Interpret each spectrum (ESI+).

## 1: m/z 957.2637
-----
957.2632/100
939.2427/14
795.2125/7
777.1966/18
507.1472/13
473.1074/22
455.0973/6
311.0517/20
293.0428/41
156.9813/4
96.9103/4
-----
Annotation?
Ion formula probably C43H50NaO23+. This ion alone may not settle the call. Eluted at 87 s.
Annotated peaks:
  293.0428 = C15H10NaO5+
  311.0517 = C15H12NaO6+
  795.2125 = C37H40NaO18+
  957.2632 = C43H50NaO23+ (precursor)

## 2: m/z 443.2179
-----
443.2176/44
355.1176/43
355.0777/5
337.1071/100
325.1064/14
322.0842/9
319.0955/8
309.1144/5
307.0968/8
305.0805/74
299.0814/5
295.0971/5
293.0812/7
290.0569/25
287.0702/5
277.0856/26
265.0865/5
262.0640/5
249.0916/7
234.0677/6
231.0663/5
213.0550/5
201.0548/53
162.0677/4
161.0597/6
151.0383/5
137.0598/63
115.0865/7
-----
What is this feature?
Ion formula probably C24H31N2O6+. Eluted at 88 s.

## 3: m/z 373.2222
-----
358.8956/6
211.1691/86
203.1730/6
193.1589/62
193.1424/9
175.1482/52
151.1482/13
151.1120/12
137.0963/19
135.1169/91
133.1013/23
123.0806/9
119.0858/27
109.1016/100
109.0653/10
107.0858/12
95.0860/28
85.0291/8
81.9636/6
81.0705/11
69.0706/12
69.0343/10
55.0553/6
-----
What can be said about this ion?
Ion C19H33O7+, likely [M+H]+ of C19H32O7; structure open. Likely class: Fatty Acyls. Eluted at 92 s.
Annotated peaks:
  55.0553 = C4H7+
  69.0343 = C4H5O+
  69.0706 = C5H9+
  81.0705 = C6H9+
  85.0291 = C4H5O2+
  95.0860 = C7H11+
  107.0858 = C8H11+
  109.0653 = C7H9O+
  109.1016 = C8H13+
  119.0858 = C9H11+
  123.0806 = C8H11O+
  133.1013 = C10H13+
  135.1169 = C10H15+
  137.0963 = C9H13O+
  151.1120 = C10H15O+
  151.1482 = C11H19+
  175.1482 = C13H19+
  193.1589 = C13H21O+
  211.1691 = C13H23O2+
Ranked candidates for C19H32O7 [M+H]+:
  CC1=CC(=O)CC(C)(C)C1CCC(C)OC1OC(CO)C(O)C(O)C1O: 12%
  not listed: 88%

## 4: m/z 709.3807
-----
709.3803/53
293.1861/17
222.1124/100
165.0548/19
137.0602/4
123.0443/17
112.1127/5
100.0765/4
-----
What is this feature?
Ion formula probably C38H53N4O9+. Eluted at 93 s.
Annotated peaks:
  100.0765 = C5H10NO+
  112.1127 = C7H14N+
  123.0443 = C7H7O2+
  137.0602 = C8H9O2+
  165.0548 = C9H9O3+
  222.1124 = C12H16NO3+
  293.1861 = C16H25N2O3+
  709.3803 = C38H53N4O9+ (precursor)

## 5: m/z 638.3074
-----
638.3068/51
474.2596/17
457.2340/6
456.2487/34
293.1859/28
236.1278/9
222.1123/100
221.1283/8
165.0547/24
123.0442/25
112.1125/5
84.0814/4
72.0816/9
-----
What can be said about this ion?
[M+H]+ of C34H43N3O9; best candidate, uncertain: O=C(CCc1ccc(O)c(O)c1)NCCCCN(CCCNC(=O)CCc1ccc(O)c(O)c1)C(=O)CCc1ccc(O)c(O)c1. Likely class: Phenols. Eluted at 100 s.
Annotated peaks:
  72.0816 = C4H10N+
  84.0814 = C5H10N+
  112.1125 = C7H14N+
  123.0442 = C7H7O2+
  165.0547 = C9H9O3+
  221.1283 = C12H17N2O2+
  222.1123 = C12H16NO3+
  236.1278 = C13H18NO3+
  293.1859 = C16H25N2O3+
  456.2487 = C25H34N3O5+
  457.2340 = C25H33N2O6+
  474.2596 = C25H36N3O6+
  638.3068 = C34H44N3O9+ (precursor)
Ranked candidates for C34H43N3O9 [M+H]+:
  O=C(CCc1ccc(O)c(O)c1)NCCCCN(CCCNC(=O)CCc1ccc(O)c(O)c1)C(=O)CCc1ccc(O)c(O)c1: 56%
  O=C(CCc1ccc(O)c(O)c1)NCCCNCCCCN(C(=O)CCc1ccc(O)c(O)c1)C(=O)CCc1ccc(O)c(O)c1 (in silico): 3%
  not listed: 41%

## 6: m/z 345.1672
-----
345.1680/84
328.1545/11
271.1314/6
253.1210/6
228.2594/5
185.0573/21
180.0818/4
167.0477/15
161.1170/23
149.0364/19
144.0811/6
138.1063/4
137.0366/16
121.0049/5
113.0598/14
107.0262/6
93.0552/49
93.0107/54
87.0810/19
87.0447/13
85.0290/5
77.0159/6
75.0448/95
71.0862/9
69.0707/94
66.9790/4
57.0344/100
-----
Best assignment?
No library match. Formula: undetermined. Low-mass fragments fit 144.0811 C10H10N+, 113.0598 C6H9O2+, 93.0552 C3H9O3+, 87.0810 C5H11O+, 87.0447 C4H7O2+, 85.0290 C4H5O2+, 75.0448 C3H7O2+, 71.0862 C5H11+, 69.0707 C5H9+. Eluted at 103 s.

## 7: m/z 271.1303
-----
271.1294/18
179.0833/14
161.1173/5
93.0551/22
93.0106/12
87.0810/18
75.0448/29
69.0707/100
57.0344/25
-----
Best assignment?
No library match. Formula candidates: C10H24O6P+ (96% of fragment height); C12H19N2O5+ (79% of fragment height). The first would be C10H23O6P as [M+H]+. Assuming C10H24O6P+: main product ions: 179.0833 C7H16O3P+, 161.1173 C8H17O3+, 93.0551 C3H9O3+, 87.0810 C5H11O+, 75.0448 C3H7O2+, 69.0707 C5H9+, 57.0344 C3H5O+. Eluted at 107 s.

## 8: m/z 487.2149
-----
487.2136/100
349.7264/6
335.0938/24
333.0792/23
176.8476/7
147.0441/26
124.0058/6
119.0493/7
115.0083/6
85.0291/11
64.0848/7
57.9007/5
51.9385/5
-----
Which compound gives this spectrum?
Ion formula probably C21H36NaO11+. Eluted at 108 s.
Annotated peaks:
  85.0291 = C4H5O2+
  119.0493 = C8H7O+
  147.0441 = C9H7O2+
  333.0792 = C11H18NaO10+
  335.0938 = C11H20NaO10+
  487.2136 = C21H36NaO11+ (precursor)

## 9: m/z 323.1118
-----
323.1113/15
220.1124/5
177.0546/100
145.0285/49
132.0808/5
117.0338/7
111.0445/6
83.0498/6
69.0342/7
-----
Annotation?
[M+H-H2O]+ of C16H20O8; a weak lead is COc1cc(C=CC(=O)OC2C(C)OC(O)C(O)C2O)ccc1O or something close to it. Likely class: Cinnamic acids and derivatives. Eluted at 112 s.
Annotated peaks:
  69.0342 = C4H5O+
  83.0498 = C5H7O+
  111.0445 = C6H7O2+
  117.0338 = C8H5O+
  145.0285 = C9H5O2+
  177.0546 = C10H9O3+
  323.1113 = C16H19O7+ (precursor)
Ranked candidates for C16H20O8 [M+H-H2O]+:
  COc1cc(C=CC(=O)OC2C(C)OC(O)C(O)C2O)ccc1O: 40%
  COc1cc(C=CC(=O)OC2C(O)C(C)OC(O)C2O)ccc1O: 6%
  COc1cc(C=CC(=O)OC2C(O)OC(C)C(O)C2O)ccc1O: 6%
  not listed: 48%

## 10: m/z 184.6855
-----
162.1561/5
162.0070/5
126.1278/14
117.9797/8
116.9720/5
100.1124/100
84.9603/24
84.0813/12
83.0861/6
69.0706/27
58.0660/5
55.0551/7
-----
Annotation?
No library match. Formula: undetermined. Eluted at 113 s.

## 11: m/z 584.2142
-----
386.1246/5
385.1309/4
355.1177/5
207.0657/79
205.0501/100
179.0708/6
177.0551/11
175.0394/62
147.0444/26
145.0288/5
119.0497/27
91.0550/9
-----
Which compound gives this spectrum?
Ion C30H34NO11+, likely [M+NH4]+ of C30H30O11; structure open. Eluted at 114 s.
Annotated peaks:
  91.0550 = C7H7+
  119.0497 = C8H7O+
  145.0288 = C9H5O2+
  147.0444 = C9H7O2+
  175.0394 = C10H7O3+
  177.0551 = C10H9O3+
  179.0708 = C10H11O3+
  205.0501 = C11H9O4+
  207.0657 = C11H11O4+
  355.1177 = C20H19O6+
  386.1246 = C20H20NO7+
Ranked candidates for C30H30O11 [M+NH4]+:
  COc1cc(C(Oc2ccc(C=CC(=O)O)cc2)C(CO)Oc2c(OC)cc(C=CC(=O)O)cc2OC)ccc1O (in silico): 17%
  not listed: 83%

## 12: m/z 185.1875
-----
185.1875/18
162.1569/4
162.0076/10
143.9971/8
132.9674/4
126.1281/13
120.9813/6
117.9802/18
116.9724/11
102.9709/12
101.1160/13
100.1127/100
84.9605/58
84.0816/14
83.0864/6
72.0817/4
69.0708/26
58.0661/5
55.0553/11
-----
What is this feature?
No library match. Formula: undetermined. Low-mass fragments fit 126.1281 C8H16N+. Eluted at 115 s.

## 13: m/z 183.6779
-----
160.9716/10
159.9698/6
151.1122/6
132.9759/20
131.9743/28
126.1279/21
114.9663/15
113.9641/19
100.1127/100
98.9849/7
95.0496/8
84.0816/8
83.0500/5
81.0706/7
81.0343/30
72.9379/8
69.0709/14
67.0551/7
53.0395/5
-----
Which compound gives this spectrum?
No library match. Formula: undetermined. Eluted at 116 s.

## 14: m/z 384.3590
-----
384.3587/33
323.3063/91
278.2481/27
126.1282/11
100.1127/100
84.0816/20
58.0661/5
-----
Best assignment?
Ion formula probably C22H46N3O2+. Eluted at 116 s.
Annotated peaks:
  58.0661 = C3H8N+
  84.0816 = C5H10N+
  100.1127 = C6H14N+
  126.1282 = C8H16N+
  323.3063 = C20H39N2O+ loss of C2H7NO
  384.3587 = C22H46N3O2+ (precursor)

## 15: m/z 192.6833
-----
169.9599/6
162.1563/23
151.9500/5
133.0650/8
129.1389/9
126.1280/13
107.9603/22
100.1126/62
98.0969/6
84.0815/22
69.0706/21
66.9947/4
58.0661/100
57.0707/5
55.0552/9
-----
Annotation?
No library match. Formula: undetermined. Eluted at 117 s.

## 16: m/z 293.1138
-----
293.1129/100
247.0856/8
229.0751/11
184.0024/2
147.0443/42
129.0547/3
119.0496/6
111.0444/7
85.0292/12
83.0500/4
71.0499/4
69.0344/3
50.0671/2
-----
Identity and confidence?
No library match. Formula candidates: C14H17N2O5+ (81% of fragment height). The first would be C14H16N2O5 as [M+H]+. Assuming C14H17N2O5+: peaks explained: 147.0443 C9H7O2+, 129.0547 C6H9O3+, 119.0496 C8H7O+, 111.0444 C6H7O2+, 85.0292 C4H5O2+, 83.0500 C5H7O+, 71.0499 C4H7O+, 69.0344 C4H5O+. Eluted at 117 s.

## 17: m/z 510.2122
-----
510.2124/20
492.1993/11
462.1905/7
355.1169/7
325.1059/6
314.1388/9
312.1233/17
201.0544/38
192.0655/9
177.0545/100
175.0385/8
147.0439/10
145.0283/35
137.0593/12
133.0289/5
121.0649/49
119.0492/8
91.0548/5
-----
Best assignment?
[M+H]+ of C28H31NO8, probably Erythro-canabisine H, COc1cc(C(O)C(CO)Oc2ccc(C=CC(=O)NCCc3ccc(O)cc3)cc2OC)ccc1O. Likely class: Lignan glycosides. Eluted at 117 s.
Annotated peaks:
  91.0548 = C7H7+ benzyl/tropylium
  119.0492 = C8H7O+
  121.0649 = C8H9O+
  133.0289 = C8H5O2+
  137.0593 = C8H9O2+
  145.0283 = C9H5O2+
  147.0439 = C9H7O2+ coumaroyl acylium
  175.0385 = C10H7O3+
  177.0545 = C10H9O3+ feruloyl acylium
  192.0655 = C10H10NO3+
  201.0544 = C12H9O3+
  312.1233 = C18H18NO4+
  314.1388 = C18H20NO4+
  325.1059 = C19H17O5+
  355.1169 = C20H19O6+
  462.1905 = C27H28NO6+ loss of CH4O2
  510.2124 = C28H32NO8+ (precursor)
Ranked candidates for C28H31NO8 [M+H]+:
  Erythro-canabisine H, COc1cc(C(O)C(CO)Oc2ccc(C=CC(=O)NCCc3ccc(O)cc3)cc2OC)ccc1O: 75%
  not listed: 25%

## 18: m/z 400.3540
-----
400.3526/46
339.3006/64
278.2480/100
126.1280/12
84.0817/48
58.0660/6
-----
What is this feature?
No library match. Formula: undetermined. Low-mass fragments fit 126.1280 C8H16N+, 84.0817 C5H10N+, 58.0660 C3H8N+. Often a marker: 84.0817 (lysine or pipecolate immonium); isomers are possible. Eluted at 120 s.

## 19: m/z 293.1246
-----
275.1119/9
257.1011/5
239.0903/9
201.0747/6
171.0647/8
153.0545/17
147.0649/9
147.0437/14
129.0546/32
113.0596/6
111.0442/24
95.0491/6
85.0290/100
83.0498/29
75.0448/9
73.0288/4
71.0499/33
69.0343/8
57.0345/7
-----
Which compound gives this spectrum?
Ion formula probably C12H21O8+. This scan alone may not settle the call. Eluted at 126 s.
Annotated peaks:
  57.0345 = C3H5O+
  69.0343 = C4H5O+
  71.0499 = C4H7O+
  73.0288 = C3H5O2+
  75.0448 = C3H7O2+
  83.0498 = C5H7O+
  85.0290 = C4H5O2+
  95.0491 = C6H7O+
  111.0442 = C6H7O2+
  113.0596 = C6H9O2+
  129.0546 = C6H9O3+
  147.0437 = C9H7O2+
  147.0649 = C6H11O4+
  153.0545 = C8H9O3+
  171.0647 = C8H11O4+
  257.1011 = C12H17O6+ loss of 2 H2O
  275.1119 = C12H19O7+ loss of H2O

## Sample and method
Organism or sample type: Solanum tuberosum
Acquired on: Orbitrap
Extract: methanol with 1% acetic acid
Material: tuber skin (periderm)
Accession: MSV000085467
